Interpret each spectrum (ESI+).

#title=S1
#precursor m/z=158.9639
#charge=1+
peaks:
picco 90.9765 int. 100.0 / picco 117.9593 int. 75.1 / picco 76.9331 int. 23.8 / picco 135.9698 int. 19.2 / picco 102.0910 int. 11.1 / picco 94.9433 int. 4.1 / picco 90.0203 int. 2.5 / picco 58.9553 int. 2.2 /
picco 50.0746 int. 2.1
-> Likely inorganic or metal-containing ion. tR 8.5 min.

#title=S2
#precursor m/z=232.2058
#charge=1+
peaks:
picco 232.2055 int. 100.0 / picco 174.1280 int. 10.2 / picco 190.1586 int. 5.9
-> Ion C16H26N+, likely [M+H]+ of C16H25N; structure open. tR 8.5 min.
Annotated peaks: 232.2055 C16H26N+ precursor; 190.1586 C13H20N+ (C3H6 lost); 174.1280 C12H16N+ (C4H10 lost)

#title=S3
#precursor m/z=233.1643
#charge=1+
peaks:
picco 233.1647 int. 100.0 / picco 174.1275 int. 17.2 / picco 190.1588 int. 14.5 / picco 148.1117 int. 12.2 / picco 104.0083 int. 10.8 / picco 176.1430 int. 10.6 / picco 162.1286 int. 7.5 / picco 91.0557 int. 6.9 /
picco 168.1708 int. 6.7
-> Ion C14H21N2O+, likely [M+H]+ of C14H20N2O; structure open. tR 8.5 min.
Annotated peaks: 233.1647 C14H21N2O+ precursor; 190.1588 C13H20N+ (HNCO lost); 176.1430 C12H18N+ (C2H3NO lost); 174.1275 C12H16N+ (C2H5NO lost); 148.1117 C10H14N+ (C4H7NO lost)

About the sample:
Source: Rattus
Instrument: Q Exactive
Preparation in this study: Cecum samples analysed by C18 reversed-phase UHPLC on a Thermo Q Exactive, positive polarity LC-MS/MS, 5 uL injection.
Material: cecum
Method: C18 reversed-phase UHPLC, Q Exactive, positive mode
Study: SEED - Rat Cecum
Keywords: SEED, CMI, rat, cecum
Accession: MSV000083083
